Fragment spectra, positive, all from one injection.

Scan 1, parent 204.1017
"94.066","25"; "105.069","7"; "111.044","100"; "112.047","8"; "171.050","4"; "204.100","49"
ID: Likely formula C12H13NO2 ([M+H]+, ion C12H14NO2+). A better scan would help confirm this. Confidence 0.83. RT 2.6 min.

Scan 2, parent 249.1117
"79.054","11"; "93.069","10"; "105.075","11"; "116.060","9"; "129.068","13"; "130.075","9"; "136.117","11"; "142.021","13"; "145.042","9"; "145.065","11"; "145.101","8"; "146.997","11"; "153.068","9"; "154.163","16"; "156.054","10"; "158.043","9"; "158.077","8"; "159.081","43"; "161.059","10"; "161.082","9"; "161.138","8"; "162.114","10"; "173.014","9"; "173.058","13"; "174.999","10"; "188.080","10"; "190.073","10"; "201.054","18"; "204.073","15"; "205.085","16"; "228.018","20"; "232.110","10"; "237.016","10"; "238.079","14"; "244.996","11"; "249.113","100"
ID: Ion formula probably C14H17O4+. RT 2.6 min.

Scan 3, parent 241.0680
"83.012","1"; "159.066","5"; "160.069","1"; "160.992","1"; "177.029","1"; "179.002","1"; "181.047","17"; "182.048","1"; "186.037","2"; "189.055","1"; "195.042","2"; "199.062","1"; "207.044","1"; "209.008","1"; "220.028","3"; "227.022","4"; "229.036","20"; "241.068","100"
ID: Composition C9H14NaO6+; not identified further. RT 2.5 min.

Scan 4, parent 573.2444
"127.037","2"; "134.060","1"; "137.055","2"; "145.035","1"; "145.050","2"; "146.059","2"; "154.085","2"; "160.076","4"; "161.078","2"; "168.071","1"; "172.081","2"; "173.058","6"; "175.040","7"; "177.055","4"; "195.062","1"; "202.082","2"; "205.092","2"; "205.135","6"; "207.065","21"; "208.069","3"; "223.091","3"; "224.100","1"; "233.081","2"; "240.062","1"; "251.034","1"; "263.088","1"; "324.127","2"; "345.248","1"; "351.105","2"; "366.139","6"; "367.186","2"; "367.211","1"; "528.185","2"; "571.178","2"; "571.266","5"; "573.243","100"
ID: Ion formula probably C29H37N2O10+. A better scan would help confirm this. RT 2.4 min.

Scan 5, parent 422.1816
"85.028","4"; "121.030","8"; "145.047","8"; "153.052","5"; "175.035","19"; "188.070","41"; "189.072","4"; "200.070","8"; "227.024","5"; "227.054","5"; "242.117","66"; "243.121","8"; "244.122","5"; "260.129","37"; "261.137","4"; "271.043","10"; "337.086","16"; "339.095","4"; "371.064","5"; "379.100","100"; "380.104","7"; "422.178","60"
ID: Likely formula C21H27NO8 ([M+H]+, ion C21H28NO8+). Class: Quinolines and derivatives. A better scan would help confirm this. Confidence 0.92. RT 2.5 min.

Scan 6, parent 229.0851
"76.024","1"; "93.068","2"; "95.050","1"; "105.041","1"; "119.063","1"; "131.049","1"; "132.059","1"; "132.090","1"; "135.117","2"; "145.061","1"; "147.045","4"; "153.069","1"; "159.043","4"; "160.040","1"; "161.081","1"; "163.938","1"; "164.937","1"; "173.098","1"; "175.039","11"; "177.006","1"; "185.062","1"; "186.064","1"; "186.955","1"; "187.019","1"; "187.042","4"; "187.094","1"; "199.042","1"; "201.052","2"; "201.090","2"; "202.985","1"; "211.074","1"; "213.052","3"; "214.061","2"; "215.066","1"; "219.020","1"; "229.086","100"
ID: Ion formula probably C14H13O3+. RT 2.7 min.

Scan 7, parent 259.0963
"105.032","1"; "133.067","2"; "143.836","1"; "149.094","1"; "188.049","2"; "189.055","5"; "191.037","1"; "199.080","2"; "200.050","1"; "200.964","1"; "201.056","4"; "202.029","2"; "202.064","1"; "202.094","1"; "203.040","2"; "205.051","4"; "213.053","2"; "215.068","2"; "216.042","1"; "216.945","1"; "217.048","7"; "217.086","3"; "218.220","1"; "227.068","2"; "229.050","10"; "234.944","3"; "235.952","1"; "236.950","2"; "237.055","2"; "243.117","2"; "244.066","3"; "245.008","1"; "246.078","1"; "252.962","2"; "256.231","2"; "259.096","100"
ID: Composition C15H15O4+; not identified further. RT 2.6 min.

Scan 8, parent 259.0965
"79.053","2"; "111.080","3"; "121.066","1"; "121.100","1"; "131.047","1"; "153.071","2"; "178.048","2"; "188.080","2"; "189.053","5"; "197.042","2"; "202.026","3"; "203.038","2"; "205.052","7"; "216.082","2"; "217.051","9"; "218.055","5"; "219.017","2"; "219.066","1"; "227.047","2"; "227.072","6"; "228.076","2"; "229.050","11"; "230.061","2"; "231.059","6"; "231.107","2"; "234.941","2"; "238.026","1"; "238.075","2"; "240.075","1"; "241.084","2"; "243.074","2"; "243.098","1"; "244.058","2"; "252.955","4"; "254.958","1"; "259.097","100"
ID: Composition C15H15O4+; not identified further. RT 2.6 min.

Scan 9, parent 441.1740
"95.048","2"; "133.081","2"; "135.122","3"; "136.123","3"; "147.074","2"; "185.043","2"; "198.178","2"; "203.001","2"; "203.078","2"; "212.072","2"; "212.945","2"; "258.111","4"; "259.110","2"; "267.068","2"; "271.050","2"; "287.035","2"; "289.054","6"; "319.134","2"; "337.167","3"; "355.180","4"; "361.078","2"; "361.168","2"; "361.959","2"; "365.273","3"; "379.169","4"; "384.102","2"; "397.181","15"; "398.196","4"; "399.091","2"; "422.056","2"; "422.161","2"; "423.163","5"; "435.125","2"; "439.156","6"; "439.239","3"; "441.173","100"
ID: Ion formula probably C19H30NaO10+. A better scan would help confirm this. RT 2.6 min.

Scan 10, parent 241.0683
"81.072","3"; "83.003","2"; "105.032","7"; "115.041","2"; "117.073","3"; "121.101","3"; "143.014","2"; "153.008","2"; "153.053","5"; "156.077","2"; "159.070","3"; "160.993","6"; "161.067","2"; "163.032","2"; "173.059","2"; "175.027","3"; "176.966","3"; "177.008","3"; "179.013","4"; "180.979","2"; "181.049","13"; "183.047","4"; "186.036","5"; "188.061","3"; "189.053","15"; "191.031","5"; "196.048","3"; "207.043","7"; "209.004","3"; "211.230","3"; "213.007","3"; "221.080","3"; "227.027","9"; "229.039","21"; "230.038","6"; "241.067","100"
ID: Ion formula probably C9H14NaO6+. RT 2.5 min.

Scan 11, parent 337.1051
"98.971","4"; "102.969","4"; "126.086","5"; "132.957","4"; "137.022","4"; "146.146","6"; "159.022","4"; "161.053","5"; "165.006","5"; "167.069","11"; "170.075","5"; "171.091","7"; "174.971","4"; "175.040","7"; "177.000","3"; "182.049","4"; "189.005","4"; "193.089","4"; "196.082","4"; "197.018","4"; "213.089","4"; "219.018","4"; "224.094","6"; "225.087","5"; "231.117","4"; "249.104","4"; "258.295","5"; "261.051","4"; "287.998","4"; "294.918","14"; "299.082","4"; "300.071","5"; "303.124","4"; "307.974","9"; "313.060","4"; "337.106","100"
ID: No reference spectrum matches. No formula scored well. By mass alone: 171.091 C11H11N2+. RT 2.5 min.

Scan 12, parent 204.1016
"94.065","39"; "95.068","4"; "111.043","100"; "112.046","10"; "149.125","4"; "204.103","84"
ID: Composition C12H14NO2+; not identified further. A better scan would help confirm this. RT 2.6 min.

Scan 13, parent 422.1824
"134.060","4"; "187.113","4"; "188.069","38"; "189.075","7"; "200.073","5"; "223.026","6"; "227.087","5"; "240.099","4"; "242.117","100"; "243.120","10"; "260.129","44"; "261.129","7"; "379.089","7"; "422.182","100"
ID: Likely formula C21H27NO8 ([M+H]+, ion C21H28NO8+). Class: Quinolines and derivatives. A better scan would help confirm this. Confidence 0.90. RT 2.5 min.

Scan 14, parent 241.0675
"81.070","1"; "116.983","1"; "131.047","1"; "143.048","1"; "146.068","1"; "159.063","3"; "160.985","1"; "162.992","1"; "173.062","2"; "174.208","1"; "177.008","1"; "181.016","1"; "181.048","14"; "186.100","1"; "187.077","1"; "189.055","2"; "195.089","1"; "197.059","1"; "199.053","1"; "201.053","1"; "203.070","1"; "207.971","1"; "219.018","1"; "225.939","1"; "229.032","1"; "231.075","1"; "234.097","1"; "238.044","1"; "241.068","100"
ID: [M+Na]+ of C9H14O6; best candidate, uncertain: triacetin, CC(=O)OCC(COC(C)=O)OC(C)=O. Confidence 0.61. RT 2.5 min.
Structure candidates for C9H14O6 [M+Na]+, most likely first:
  triacetin, CC(=O)OCC(COC(C)=O)OC(C)=O, p=0.61
  something else, p=0.39

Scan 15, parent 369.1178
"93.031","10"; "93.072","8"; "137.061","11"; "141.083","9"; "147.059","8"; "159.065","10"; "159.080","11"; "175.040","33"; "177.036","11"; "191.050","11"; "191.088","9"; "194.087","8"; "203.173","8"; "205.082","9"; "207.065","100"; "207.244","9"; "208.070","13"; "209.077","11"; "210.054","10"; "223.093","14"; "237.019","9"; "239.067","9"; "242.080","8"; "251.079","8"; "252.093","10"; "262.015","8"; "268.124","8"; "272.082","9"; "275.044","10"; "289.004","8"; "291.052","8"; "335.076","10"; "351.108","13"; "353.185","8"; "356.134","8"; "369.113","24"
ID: Likely formula C17H20O9 ([M+H]+, ion C17H21O9+). A better scan would help confirm this. Confidence 0.78. RT 2.5 min.
Structure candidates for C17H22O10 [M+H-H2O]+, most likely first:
  Sinapoylhexoside, COc1cc(C=CC(=O)OC2OC(CO)C(O)C(O)C2O)cc(OC)c1O, p=0.12
  something else, p=0.88

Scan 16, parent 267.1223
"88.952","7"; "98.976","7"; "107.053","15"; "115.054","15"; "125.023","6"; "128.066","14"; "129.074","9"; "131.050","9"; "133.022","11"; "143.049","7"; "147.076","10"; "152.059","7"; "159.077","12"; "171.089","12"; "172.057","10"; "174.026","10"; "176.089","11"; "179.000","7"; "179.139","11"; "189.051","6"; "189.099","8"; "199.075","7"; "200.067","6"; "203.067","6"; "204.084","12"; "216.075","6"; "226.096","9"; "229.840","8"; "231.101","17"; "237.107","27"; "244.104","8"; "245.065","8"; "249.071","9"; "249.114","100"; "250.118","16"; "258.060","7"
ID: Ion formula probably C14H19O5+. RT 2.6 min.

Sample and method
Species: Citrus sinensis
Acquired on: maXis 4G
Study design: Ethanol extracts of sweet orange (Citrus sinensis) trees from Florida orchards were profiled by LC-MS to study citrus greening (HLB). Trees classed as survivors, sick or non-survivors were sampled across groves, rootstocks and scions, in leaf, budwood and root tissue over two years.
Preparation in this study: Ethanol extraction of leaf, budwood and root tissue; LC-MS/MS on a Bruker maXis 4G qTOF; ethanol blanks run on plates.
Sample: extract: ethanol; disease rating: 1; strain: Parson Brown scion; genotype: rootstock Sour Orange; material: Budwood; setting: orchard grove; health: Non-Survivor
Title: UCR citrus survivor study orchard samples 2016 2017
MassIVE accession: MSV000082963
